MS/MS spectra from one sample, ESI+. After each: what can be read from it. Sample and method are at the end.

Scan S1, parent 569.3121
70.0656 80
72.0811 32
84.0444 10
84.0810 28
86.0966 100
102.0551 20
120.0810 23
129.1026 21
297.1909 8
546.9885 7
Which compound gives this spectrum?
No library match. No confident formula. By mass alone: 129.1026 C6H13N2O+, 120.0810 C8H10N+, 102.0551 C4H8NO2+, 86.0966 C5H12N+, 84.0810 C5H10N+, 84.0444 C4H6NO+, 72.0811 C4H10N+, 70.0656 C4H8N+. Observed at 3.5 min.

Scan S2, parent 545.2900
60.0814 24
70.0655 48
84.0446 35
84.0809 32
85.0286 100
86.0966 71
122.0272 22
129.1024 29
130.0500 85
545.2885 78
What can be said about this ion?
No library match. No confident formula. By mass alone: 130.0500 C5H8NO3+, 129.1024 C6H13N2O+, 86.0966 C5H12N+, 85.0286 C4H5O2+, 84.0809 C5H10N+, 84.0446 C4H6NO+, 70.0655 C4H8N+, 60.0814 C3H10N+. Observed at 3.5 min.

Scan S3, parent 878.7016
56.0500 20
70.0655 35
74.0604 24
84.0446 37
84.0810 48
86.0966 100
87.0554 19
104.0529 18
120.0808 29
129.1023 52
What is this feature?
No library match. No confident formula. By mass alone: 129.1023 C6H13N2O+, 120.0808 C8H10N+, 87.0554 C3H7N2O+, 86.0966 C5H12N+, 84.0810 C5H10N+, 84.0446 C4H6NO+, 74.0604 C3H8NO+, 70.0655 C4H8N+, 56.0500 C3H6N+. Observed at 4.0 min.

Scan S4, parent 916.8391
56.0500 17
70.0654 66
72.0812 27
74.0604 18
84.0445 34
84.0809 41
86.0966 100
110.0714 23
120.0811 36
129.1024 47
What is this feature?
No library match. No confident formula. By mass alone: 129.1024 C6H13N2O+, 120.0811 C8H10N+, 110.0714 C5H8N3+, 86.0966 C5H12N+, 84.0809 C5H10N+, 84.0445 C4H6NO+, 74.0604 C3H8NO+, 72.0812 C4H10N+, 70.0654 C4H8N+, 56.0500 C3H6N+. Observed at 4.0 min.

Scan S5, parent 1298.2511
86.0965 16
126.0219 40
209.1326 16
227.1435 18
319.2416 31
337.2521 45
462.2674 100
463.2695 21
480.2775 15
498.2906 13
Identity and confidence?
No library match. No confident formula. By mass alone: 86.0965 C5H12N+. Observed at 4.1 min.

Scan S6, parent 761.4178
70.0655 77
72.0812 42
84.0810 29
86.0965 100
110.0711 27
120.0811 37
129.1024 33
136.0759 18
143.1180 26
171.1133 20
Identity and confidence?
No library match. No confident formula. By mass alone: 171.1133 C8H15N2O2+, 143.1180 C7H15N2O+, 136.0759 C8H10NO+, 129.1024 C6H13N2O+, 120.0811 C8H10N+, 110.0711 C5H8N3+, 86.0965 C5H12N+, 84.0810 C5H10N+, 72.0812 C4H10N+, 70.0655 C4H8N+. Observed at 4.4 min.

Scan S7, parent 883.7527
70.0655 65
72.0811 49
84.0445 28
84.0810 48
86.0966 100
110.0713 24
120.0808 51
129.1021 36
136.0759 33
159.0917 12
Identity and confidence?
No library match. No confident formula. By mass alone: 159.0917 C10H11N2+, 136.0759 C8H10NO+, 129.1021 C6H13N2O+, 120.0808 C8H10N+, 110.0713 C5H8N3+, 86.0966 C5H12N+, 84.0810 C5H10N+, 84.0445 C4H6NO+, 72.0811 C4H10N+, 70.0655 C4H8N+. Observed at 4.4 min.

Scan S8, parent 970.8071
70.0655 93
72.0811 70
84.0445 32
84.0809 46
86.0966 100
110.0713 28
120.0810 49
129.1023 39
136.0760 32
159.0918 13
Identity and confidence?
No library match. No confident formula. By mass alone: 159.0918 C10H11N2+, 136.0760 C8H10NO+, 129.1023 C6H13N2O+, 120.0810 C8H10N+, 110.0713 C5H8N3+, 86.0966 C5H12N+, 84.0809 C5H10N+, 84.0445 C4H6NO+, 72.0811 C4H10N+, 70.0655 C4H8N+. Observed at 4.7 min.

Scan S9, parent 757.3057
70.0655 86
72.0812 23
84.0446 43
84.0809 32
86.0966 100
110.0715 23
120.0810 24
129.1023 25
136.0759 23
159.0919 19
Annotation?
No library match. No confident formula. By mass alone: 159.0919 C10H11N2+, 136.0759 C8H10NO+, 129.1023 C6H13N2O+, 120.0810 C8H10N+, 110.0715 C5H8N3+, 86.0966 C5H12N+, 84.0809 C5H10N+, 84.0446 C4H6NO+, 72.0812 C4H10N+, 70.0655 C4H8N+. Observed at 4.9 min.

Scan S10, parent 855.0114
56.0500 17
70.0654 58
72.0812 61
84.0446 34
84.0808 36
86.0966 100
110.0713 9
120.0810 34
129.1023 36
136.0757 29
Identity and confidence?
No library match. No confident formula. By mass alone: 136.0757 C8H10NO+, 129.1023 C6H13N2O+, 120.0810 C8H10N+, 110.0713 C5H8N3+, 86.0966 C5H12N+, 84.0808 C5H10N+, 84.0446 C4H6NO+, 72.0812 C4H10N+, 70.0654 C4H8N+, 56.0500 C3H6N+. Observed at 5.3 min.

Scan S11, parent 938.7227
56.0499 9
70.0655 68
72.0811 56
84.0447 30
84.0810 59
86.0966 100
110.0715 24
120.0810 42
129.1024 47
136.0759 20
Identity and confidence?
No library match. No confident formula. By mass alone: 136.0759 C8H10NO+, 129.1024 C6H13N2O+, 120.0810 C8H10N+, 110.0715 C5H8N3+, 86.0966 C5H12N+, 84.0810 C5H10N+, 84.0447 C4H6NO+, 72.0811 C4H10N+, 70.0655 C4H8N+, 56.0499 C3H6N+. Observed at 5.3 min.

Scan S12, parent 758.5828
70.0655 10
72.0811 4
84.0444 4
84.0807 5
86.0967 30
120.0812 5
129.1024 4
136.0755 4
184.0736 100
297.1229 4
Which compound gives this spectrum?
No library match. No confident formula. By mass alone: 120.0812 C8H10N+, 86.0967 C5H12N+, 84.0807 C5H10N+, 70.0655 C4H8N+. Observed at 5.4 min.

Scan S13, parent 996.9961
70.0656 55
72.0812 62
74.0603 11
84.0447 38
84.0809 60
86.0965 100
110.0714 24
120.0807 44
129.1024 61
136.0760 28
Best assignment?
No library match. No confident formula. By mass alone: 136.0760 C8H10NO+, 129.1024 C6H13N2O+, 120.0807 C8H10N+, 110.0714 C5H8N3+, 86.0965 C5H12N+, 84.0809 C5H10N+, 84.0447 C4H6NO+, 74.0603 C3H8NO+, 72.0812 C4H10N+, 70.0656 C4H8N+. Observed at 5.5 min.

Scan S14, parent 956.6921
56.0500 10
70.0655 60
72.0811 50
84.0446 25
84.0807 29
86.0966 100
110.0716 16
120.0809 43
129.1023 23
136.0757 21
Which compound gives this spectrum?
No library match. No confident formula. By mass alone: 136.0757 C8H10NO+, 129.1023 C6H13N2O+, 120.0809 C8H10N+, 110.0716 C5H8N3+, 86.0966 C5H12N+, 84.0807 C5H10N+, 84.0446 C4H6NO+, 72.0811 C4H10N+, 70.0655 C4H8N+, 56.0500 C3H6N+. Observed at 5.7 min.
